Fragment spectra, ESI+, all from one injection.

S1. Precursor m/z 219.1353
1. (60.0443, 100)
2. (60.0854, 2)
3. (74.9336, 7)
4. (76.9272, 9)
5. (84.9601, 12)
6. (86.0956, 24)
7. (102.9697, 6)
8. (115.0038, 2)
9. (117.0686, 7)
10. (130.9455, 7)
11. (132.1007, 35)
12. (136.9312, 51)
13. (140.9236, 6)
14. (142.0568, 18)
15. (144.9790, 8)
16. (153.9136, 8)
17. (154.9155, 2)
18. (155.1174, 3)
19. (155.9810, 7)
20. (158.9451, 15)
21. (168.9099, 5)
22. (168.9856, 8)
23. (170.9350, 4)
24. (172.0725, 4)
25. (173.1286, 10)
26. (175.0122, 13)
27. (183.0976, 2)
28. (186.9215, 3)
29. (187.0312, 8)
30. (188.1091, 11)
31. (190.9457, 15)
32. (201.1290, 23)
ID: Tentatively Serylleucine, CC(C)CC(NC(=O)C(N)CO)C(=O)O or a related isomer (C9H18N2O4, [M+H]+). Elutes at 260 s.

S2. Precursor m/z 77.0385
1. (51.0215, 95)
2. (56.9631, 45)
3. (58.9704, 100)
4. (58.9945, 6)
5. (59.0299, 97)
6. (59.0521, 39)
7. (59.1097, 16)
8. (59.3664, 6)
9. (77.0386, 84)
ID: Best ion formula, uncertain: C6H5+. This scan alone may not settle the call. Elutes at 253 s.

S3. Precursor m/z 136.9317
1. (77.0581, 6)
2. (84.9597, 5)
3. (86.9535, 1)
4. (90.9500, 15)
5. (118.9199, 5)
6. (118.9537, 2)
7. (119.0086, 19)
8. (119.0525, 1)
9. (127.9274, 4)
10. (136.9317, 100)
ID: Reads as inorganic or metal-containing ion. Elutes at 251 s.

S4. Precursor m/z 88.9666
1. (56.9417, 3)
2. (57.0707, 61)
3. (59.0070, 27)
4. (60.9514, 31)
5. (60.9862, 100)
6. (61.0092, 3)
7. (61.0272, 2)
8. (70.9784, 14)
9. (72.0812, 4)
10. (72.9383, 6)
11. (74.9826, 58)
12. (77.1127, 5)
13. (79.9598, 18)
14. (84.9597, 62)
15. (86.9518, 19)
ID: Reads as inorganic or metal-containing ion. Elutes at 259 s.

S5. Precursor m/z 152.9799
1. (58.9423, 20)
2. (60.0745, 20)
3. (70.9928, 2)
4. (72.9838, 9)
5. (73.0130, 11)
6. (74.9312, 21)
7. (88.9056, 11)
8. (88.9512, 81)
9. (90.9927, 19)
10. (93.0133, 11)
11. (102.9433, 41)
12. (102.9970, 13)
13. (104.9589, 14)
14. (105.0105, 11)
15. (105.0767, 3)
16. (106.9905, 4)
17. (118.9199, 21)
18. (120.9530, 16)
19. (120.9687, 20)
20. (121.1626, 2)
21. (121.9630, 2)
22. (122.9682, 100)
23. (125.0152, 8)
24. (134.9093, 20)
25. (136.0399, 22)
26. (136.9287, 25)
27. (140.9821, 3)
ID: Reads as inorganic or metal-containing ion. This scan alone may not settle the call. Elutes at 256 s.

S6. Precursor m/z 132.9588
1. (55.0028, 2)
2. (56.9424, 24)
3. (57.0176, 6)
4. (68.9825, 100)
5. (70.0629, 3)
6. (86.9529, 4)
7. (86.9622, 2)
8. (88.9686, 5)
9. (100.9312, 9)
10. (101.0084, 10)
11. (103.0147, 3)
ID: Reads as inorganic or metal-containing ion. Elutes at 254 s.

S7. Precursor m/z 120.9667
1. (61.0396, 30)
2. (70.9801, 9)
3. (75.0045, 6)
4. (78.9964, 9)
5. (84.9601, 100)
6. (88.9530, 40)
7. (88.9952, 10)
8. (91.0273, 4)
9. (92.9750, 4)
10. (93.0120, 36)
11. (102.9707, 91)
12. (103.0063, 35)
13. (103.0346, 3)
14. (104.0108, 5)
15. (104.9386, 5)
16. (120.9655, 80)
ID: Reads as inorganic or metal-containing ion. Elutes at 247 s.

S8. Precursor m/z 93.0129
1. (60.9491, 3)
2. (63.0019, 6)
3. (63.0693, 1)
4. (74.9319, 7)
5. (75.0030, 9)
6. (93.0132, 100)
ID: Best ion formula, uncertain: CH5N2OS+. This scan alone may not settle the call. Elutes at 254 s.

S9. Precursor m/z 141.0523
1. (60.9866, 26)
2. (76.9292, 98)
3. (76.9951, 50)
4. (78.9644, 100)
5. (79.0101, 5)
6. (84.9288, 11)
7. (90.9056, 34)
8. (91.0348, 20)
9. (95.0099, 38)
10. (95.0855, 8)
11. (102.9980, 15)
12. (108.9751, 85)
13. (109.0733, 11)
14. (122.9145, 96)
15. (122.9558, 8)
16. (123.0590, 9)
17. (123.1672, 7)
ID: Mass differences fit C2H6O to 95.0099. Formula: undetermined. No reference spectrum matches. Elutes at 245 s.

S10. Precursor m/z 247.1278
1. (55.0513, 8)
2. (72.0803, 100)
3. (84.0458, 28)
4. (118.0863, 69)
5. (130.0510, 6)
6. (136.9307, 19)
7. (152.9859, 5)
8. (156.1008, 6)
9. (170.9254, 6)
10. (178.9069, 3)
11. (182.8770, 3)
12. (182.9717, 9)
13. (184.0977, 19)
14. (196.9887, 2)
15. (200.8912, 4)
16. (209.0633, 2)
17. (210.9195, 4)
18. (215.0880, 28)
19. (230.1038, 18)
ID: Formula: undetermined. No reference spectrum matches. Elutes at 245 s.

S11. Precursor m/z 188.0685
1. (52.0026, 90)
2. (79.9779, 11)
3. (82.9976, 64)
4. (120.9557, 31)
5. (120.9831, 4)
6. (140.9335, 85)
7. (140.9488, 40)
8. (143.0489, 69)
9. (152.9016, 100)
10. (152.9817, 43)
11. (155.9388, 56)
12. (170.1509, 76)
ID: Best ion formula, uncertain: C9H11NNaO2+. This ion alone may not settle the call. Much of the strong signal is not assigned to this ion. Elutes at 249 s.

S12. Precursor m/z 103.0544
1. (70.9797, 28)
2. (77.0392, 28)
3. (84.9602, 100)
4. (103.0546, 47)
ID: Composition C8H7+; not identified further. May be an in-source fragment. Much of the strong signal is not assigned to this ion. Elutes at 251 s.

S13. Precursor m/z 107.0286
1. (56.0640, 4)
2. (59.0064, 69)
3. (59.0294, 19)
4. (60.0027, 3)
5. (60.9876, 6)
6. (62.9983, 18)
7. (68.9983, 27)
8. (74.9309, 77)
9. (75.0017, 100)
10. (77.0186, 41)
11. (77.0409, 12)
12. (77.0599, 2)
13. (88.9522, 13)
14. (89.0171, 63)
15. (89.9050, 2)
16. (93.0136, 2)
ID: Mass differences fit H2O to 89.0171, CH2O to 77.0186, CH4O to 75.0017. Formula: undetermined. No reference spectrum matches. Elutes at 257 s.

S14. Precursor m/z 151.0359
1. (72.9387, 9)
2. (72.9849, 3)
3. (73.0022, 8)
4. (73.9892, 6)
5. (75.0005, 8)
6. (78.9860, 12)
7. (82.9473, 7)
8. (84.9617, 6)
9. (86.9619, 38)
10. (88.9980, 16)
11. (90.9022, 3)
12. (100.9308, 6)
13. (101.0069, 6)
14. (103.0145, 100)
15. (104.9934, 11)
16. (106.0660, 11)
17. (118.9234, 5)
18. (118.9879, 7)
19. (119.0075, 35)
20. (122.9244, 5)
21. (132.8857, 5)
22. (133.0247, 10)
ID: Mass differences fit H2O to 133.0247, C2H6O to 104.9934. Formula: undetermined. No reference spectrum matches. Elutes at 257 s.

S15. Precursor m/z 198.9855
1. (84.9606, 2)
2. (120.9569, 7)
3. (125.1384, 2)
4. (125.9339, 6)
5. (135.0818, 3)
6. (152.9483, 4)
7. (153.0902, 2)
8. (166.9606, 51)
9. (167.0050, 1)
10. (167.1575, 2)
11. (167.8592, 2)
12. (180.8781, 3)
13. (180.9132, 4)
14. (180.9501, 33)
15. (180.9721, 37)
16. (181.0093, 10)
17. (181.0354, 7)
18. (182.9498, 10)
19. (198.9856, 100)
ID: Reads as inorganic or metal-containing ion. Elutes at 261 s.

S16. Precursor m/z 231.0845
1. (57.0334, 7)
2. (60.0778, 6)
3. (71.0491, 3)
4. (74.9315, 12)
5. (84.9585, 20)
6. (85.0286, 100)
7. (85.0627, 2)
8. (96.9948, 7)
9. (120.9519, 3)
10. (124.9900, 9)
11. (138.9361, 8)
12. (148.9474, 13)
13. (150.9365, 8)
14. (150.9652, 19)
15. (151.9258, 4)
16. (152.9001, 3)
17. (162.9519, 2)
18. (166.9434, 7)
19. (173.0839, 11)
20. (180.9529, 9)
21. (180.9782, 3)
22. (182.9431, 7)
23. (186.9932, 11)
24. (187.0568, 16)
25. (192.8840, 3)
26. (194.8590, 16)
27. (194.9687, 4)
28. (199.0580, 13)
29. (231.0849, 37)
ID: Mass differences fit CH4O to 199.0580. Formula: undetermined. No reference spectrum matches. Elutes at 259 s.

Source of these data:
Species: Mus musculus
Acquired on: 6545 Q-TOF LC/MS
Sample: treatment: no ARDS, untreated; latitude and longitude as deposited: 40.00 N, 83.02 W; material: bronchoalveolar lavage fluid; extract: chloroform-methanol-water (1:3:1); health: healthy
Title: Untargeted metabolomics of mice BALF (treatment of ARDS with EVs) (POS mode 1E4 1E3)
